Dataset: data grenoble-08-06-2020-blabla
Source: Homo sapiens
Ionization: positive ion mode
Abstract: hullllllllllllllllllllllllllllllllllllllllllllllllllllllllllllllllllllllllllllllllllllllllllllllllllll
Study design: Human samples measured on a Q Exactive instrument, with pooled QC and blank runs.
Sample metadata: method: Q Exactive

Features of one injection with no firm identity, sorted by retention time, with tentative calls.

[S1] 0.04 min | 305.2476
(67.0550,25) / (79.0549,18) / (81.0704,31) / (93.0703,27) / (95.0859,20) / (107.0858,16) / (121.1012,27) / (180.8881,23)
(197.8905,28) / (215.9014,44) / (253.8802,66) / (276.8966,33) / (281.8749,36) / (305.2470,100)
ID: Composition C20H33O2+; not identified further.

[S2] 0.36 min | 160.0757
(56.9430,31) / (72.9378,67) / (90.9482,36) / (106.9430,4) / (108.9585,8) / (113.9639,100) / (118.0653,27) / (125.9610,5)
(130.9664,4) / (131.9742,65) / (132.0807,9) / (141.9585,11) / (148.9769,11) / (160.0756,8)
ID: Ion formula probably C10H10NO+. The call may need more than this one scan. Some main peaks are unassigned, so the spectrum may be mixed.

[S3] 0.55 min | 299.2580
(55.0551,26) C4H7+ / (57.0707,100) C4H9+ / (67.0548,25) C5H7+ / (69.0705,26) C5H9+ / (71.0862,45) C5H11+ / (81.0704,41) C6H9+ / (83.0862,31) C6H11+ / (85.1017,19) C6H13+
(95.0860,51) C7H11+ / (97.1015,16) C7H13+ / (109.1015,30) C8H13+ / (137.1324,14) C10H17+ / (239.2370,54) C16H31O+ loss of C2H4O2 / (299.2570,22) C18H35O3+ (precursor)
ID: Likely the lipid MG 15:0 (C18H36O4, [M+H-H2O]+).

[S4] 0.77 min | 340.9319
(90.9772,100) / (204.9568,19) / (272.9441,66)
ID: Likely inorganic or metal-containing ion.

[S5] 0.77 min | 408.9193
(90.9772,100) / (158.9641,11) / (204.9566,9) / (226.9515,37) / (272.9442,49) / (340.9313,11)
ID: Likely inorganic or metal-containing ion.

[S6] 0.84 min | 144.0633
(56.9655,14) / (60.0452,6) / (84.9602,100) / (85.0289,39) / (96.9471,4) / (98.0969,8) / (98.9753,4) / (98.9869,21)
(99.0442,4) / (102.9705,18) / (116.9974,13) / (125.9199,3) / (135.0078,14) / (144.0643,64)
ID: Unassigned.

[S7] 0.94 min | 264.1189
(90.0555,24) C3H8NO2+ / (132.0768,100) C4H10N3O2+ / (264.1187,78) C9H18N3O6+ (precursor)
ID: Tentatively Creatine riboside, CN(CC(=O)O)C(N)=NC1OC(CO)C(O)C1O (C9H17N3O6, [M+H]+).
Ranked candidates for C9H17N3O6 [M+H]+: Creatine riboside, CN(CC(=O)O)C(N)=NC1OC(CO)C(O)C1O, p=50% | CN(CC(=O)OC1OCC(O)C(O)C1O)C(=N)N (in silico), p=3% | not listed, p=47%

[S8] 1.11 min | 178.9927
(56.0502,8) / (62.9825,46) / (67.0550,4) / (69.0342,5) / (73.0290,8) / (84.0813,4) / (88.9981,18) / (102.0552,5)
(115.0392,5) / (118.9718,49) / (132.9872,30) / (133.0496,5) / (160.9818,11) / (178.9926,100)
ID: Neutral losses: H2O to 160.9818, CH2O2 to 132.9872, C2H4O2 to 118.9718.

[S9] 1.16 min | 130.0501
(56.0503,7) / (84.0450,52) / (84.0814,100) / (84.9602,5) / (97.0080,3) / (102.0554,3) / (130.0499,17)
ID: Composition C5H8NO3+; not identified further.

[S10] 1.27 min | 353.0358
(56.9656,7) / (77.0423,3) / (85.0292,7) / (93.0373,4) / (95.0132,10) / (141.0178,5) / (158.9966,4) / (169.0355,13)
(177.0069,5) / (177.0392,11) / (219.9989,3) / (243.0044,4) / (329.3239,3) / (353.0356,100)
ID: By mass alone: 95.0132 C5H3O2+, 85.0292 C4H5O2+.

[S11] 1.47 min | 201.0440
(71.9909,6) C2H2NS+ / (99.0016,7) C3H3N2S+ / (116.0278,14) C3H6N3S+ loss of C3H3NO2 / (125.0043,34) C4H3N3S+• / (126.0122,100) C4H4N3S+ loss of C2H5NO2 / (140.9991,6) / (144.0226,60) C4H6N3OS+ loss of C2H3NO / (156.0226,21) C5H6N3OS+ loss of CH3NO
(201.0440,45) C6H9N4O2S+ (precursor)
ID: Tentatively 2-(2-amino-1,3-thiazol-4-yl)-2-methoxyiminoacetamide, CON=C(C(N)=O)c1csc(N)n1 (C6H8N4O2S, [M+H]+).
Ranked candidates for C6H8N4O2S [M+H]+: 2-(2-amino-1,3-thiazol-4-yl)-2-methoxyiminoacetamide, CON=C(C(N)=O)c1csc(N)n1, p=51% | not listed, p=49%

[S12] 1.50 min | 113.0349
(70.0294,33) C3H4NO+ loss of HNCO / (70.0657,1) / (72.9377,2) / (95.0245,2) C4H3N2O+ loss of H2O / (96.0084,19) C4H2NO2+ loss of NH3 / (96.0447,1) / (113.0348,100) C4H5N2O2+ (precursor)
ID: Likely Uracil, O=c1cc[nH]c(=O)[nH]1 (C4H4N2O2, [M+H]+).
Ranked candidates for C4H4N2O2 [M+H]+: Uracil, O=c1cc[nH]c(=O)[nH]1, p=82% | not listed, p=18%

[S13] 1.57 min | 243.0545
(71.9909,4) / (86.0241,4) C3H4NO2+ / (99.0018,8) C3H3N2S+ / (116.0280,21) C3H6N3S+ / (125.0045,17) C4H3N3S+• / (126.0122,95) C4H4N3S+ / (144.0226,100) C4H6N3OS+ loss of C4H5NO2 / (156.0229,6) C5H6N3OS+ loss of C3H5NO2
(165.9923,5) / (184.9693,3) / (201.9557,6) / (219.9660,21) / (243.0546,55) C8H11N4O3S+ (precursor)
ID: Tentatively CON=C(C(=O)NCC=O)c1csc(N)n1 (C8H10N4O3S, [M+H]+).
Ranked candidates for C8H10N4O3S [M+H]+: CON=C(C(=O)NCC=O)c1csc(N)n1, p=59% | not listed, p=41%

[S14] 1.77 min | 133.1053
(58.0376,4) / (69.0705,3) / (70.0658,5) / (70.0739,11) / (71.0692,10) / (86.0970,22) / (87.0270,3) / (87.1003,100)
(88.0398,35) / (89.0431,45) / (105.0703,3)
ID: Composition C6H14NO2+; not identified further. The selected precursor is its M+1 isotope peak.

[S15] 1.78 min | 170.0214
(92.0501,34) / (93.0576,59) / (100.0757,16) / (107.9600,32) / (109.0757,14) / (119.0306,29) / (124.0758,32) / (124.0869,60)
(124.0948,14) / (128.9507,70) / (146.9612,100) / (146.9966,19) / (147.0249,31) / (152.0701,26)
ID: Unknown.
